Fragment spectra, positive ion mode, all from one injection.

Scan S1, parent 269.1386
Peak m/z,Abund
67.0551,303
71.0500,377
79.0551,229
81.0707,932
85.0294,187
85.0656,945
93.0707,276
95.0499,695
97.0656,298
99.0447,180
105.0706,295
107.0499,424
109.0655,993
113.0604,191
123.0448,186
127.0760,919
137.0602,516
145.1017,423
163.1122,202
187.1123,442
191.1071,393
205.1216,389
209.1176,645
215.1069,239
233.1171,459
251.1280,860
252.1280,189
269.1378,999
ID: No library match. No confident formula. Losses from the precursor: H2O to 251.1280, 2 H2O to 233.1171, 3 H2O to 215.1069, C2H4O2 to 209.1176. By mass alone: 127.0760 C7H11O2+, 109.0655 C7H9O+, 95.0499 C6H7O+, 85.0656 C5H9O+, 81.0707 C6H9+. Elutes at 402 s.

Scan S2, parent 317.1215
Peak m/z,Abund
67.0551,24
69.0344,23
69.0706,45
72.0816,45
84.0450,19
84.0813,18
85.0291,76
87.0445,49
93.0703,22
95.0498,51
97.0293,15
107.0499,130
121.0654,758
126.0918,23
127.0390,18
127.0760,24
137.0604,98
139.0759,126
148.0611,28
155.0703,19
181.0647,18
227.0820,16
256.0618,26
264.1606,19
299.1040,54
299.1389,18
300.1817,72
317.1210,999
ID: Ion C12H22NaO8+, likely [M+Na]+ of C12H22O8; structure open. Another ion of the same compound would help confirm this. (p = 0.80). Elutes at 401 s.

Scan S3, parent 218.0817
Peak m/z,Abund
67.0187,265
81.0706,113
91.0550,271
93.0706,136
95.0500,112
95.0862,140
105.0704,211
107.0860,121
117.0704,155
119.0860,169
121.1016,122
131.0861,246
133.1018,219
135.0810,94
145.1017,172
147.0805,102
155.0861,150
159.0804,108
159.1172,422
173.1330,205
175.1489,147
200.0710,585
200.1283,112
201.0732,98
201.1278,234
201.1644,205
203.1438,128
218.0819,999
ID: Best ion formula, uncertain: C12H12NO3+. Elutes at 405 s.

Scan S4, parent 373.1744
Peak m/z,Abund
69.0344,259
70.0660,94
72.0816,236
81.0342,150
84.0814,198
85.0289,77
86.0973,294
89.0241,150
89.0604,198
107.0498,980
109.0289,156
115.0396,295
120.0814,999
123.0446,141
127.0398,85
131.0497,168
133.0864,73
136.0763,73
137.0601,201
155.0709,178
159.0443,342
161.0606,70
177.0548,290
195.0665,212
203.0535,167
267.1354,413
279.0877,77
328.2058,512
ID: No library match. No confident formula. By mass alone: 120.0814 C8H10N+, 115.0396 C5H7O3+, 107.0498 C7H7O+, 86.0973 C5H12N+, 72.0816 C4H10N+. Possible markers: 120.0814 (phenylalanine immonium), 86.0973 (leucine or isoleucine immonium). Elutes at 403 s.

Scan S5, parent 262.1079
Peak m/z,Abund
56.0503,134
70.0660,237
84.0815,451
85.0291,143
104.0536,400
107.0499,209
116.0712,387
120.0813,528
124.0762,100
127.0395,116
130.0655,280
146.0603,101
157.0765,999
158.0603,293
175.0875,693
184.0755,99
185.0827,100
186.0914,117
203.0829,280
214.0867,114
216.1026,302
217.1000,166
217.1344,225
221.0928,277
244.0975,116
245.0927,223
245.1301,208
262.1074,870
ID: Main product ions: 120.0813 C8H10N+, 116.0712 C5H10NO2+, 84.0815 C5H10N+. Best ion formula, uncertain: C14H16NO4+. (p = 0.75). Elutes at 405 s.

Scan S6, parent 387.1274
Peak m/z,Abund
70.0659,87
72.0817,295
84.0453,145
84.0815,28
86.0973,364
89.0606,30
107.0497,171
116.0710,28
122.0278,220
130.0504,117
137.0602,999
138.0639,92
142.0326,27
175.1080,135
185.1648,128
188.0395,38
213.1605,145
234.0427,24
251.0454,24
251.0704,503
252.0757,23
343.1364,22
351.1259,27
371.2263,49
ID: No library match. No confident formula. By mass alone: 130.0504 C5H8NO3+, 107.0497 C7H7O+, 86.0973 C5H12N+, 84.0453 C4H6NO+, 72.0817 C4H10N+. Possible markers: 86.0973 (leucine or isoleucine immonium). Elutes at 399 s.

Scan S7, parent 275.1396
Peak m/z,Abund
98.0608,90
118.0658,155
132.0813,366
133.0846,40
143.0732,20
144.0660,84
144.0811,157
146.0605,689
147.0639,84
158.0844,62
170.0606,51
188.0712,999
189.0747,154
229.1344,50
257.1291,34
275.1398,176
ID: Peaks explained: 188.0712 C11H10NO2+, 146.0605 C9H8NO+, 144.0811 C10H10N+, 132.0813 C9H10N+. Tentatively 3-(1H-indol-3-yl)-2-(2-methylpropanamido)propanoic acid, CC(C)C(=O)NC(Cc1c[nH]c2ccccc12)C(=O)O or a related isomer (C15H18N2O3, [M+H]+). Likely class: Indoles and derivatives. (p = 0.52). Elutes at 403 s.

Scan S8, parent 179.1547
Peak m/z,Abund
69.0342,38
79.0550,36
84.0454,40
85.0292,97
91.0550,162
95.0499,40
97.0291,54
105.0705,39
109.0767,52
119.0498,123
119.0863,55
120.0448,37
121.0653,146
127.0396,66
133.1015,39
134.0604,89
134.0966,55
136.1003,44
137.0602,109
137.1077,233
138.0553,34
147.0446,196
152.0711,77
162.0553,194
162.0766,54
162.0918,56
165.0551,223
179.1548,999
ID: Peaks explained: 137.1077 C8H13N2+, 134.0966 C9H12N+, 119.0863 C9H11+, 109.0767 C6H9N2+, 105.0705 C8H9+, 91.0550 C7H7+. Ion C11H19N2+, likely [M+H]+ of C11H18N2; structure open. Elutes at 401 s.

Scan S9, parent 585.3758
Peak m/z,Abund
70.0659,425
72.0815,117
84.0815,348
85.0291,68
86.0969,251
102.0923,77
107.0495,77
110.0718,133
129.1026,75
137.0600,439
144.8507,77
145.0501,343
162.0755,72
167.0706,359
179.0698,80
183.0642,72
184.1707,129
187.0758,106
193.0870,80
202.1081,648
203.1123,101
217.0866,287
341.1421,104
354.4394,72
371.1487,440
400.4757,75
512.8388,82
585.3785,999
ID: Ion C30H53N2O9+, likely [M+H]+ of C30H52N2O9; structure open. A better scan would help confirm this. (p = 0.73). Elutes at 403 s.
Possible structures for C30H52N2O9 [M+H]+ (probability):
- 0.12 CC1(C)CC(O)CC(C)(C)N1CCOC(=O)CCC(=O)OC1CC(C)(C)N(CCOC(=O)CCC(=O)O)C(C)(C)C1 (in silico)
- 0.88 none of these

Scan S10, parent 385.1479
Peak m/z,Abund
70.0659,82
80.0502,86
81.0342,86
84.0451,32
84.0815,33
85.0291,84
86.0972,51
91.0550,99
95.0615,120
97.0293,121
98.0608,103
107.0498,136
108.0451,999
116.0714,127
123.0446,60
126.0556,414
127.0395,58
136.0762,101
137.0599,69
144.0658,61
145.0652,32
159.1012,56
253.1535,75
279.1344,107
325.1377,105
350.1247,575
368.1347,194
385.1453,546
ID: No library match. No confident formula. By mass alone: 126.0556 C6H8NO2+, 116.0714 C5H10NO2+, 108.0451 C6H6NO+, 107.0498 C7H7O+, 97.0293 C5H5O2+. Elutes at 405 s.

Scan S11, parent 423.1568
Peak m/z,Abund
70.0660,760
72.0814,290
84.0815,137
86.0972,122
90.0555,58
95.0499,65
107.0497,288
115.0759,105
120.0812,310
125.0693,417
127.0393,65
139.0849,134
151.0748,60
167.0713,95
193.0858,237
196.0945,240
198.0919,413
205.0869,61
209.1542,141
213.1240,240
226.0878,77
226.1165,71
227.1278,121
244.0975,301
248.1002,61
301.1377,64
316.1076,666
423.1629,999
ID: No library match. No confident formula. By mass alone: 120.0812 C8H10N+, 107.0497 C7H7O+, 84.0815 C5H10N+, 72.0814 C4H10N+, 70.0660 C4H8N+. Possible markers: 120.0812 (phenylalanine immonium), 84.0815 (lysine or pipecolate immonium), 70.0660 (proline immonium). Elutes at 404 s.

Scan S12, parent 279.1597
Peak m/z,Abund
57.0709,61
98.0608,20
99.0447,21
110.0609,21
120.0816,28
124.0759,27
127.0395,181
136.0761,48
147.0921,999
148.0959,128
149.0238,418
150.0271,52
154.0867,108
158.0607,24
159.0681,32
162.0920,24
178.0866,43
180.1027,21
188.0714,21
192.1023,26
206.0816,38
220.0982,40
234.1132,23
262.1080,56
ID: Peaks explained: 149.0238 C8H5O3+, 127.0395 C6H7O3+, 57.0709 C4H9+. Ion C16H23O4+, likely [M+H]+ of C16H22O4; structure open. Much of the strong signal is not assigned to this ion. Elutes at 401 s.

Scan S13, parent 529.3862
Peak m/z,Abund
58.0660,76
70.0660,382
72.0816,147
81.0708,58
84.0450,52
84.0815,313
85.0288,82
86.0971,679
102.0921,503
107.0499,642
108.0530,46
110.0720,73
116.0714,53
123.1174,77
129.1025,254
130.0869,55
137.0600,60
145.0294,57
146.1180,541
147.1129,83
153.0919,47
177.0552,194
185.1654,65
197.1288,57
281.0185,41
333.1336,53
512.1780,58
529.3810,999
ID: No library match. Ranked ion formulas (unconfirmed): C28H53N2O7+ (77% of fragment height). Under C28H53N2O7+: peaks explained: 146.1180 C7H16NO2+, 107.0499 C7H7O+, 102.0921 C5H12NO+, 86.0971 C5H12N+. Elutes at 403 s.

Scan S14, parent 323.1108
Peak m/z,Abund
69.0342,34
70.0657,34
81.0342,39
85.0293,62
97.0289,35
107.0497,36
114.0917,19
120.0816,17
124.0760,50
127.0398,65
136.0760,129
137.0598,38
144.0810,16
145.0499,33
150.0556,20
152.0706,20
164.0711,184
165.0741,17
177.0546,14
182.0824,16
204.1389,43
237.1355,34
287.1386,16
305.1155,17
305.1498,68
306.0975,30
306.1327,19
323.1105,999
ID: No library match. No confident formula. By mass alone: 136.0760 C8H10NO+, 127.0398 C6H7O3+, 124.0760 C7H10NO+, 85.0293 C4H5O2+, 81.0342 C5H5O+. Possible markers: 136.0760 (tyrosine immonium). Elutes at 400 s.

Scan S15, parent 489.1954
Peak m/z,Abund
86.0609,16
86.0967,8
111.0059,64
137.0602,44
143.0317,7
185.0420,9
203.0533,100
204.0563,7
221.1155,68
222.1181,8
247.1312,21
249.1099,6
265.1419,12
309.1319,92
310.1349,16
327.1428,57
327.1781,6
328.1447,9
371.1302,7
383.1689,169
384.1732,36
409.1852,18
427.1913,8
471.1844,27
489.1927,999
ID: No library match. No confident formula. Losses from the precursor: C6H10O5 to 327.1428, C6H12O6 to 309.1319. By mass alone: 86.0609 C4H8NO+. Elutes at 404 s.

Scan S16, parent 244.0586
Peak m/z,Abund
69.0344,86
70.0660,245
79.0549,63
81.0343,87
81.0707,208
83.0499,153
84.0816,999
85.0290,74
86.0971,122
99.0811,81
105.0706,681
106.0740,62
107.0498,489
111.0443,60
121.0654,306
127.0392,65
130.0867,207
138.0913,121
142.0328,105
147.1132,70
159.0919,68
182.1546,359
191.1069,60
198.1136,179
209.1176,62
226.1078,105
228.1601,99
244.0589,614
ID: Best ion formula, uncertain: C11H11NNaO4+. Another ion of the same compound would help confirm this. Elutes at 405 s.

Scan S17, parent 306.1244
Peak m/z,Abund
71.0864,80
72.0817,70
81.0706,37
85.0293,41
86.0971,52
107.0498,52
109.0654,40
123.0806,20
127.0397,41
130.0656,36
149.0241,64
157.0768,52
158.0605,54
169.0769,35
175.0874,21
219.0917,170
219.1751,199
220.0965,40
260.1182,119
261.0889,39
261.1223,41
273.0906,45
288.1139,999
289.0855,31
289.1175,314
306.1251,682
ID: Ion C18H16N3O2+, likely [M+H]+ of C18H15N3O2; structure open. (p = 0.81). Elutes at 406 s.

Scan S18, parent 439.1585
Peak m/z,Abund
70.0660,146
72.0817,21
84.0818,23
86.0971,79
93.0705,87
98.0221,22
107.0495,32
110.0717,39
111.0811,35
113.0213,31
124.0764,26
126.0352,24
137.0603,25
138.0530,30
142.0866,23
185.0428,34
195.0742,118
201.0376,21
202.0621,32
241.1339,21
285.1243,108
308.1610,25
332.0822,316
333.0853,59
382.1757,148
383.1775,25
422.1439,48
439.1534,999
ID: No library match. No confident formula. By mass alone: 111.0811 C7H11O+, 110.0717 C5H8N3+, 93.0705 C7H9+, 86.0971 C5H12N+, 70.0660 C4H8N+. Possible markers: 86.0971 (leucine or isoleucine immonium), 70.0660 (proline immonium). Elutes at 400 s.

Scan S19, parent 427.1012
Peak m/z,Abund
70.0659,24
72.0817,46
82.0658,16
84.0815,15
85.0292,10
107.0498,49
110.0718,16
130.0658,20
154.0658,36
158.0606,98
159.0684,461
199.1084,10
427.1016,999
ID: Best ion formula, uncertain: C17H24KO10+. Another ion of the same compound would help confirm this. Elutes at 406 s.

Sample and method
Species: Cyrtopodium glutiniferum
Instrument: Q Exactive Plus
Preparation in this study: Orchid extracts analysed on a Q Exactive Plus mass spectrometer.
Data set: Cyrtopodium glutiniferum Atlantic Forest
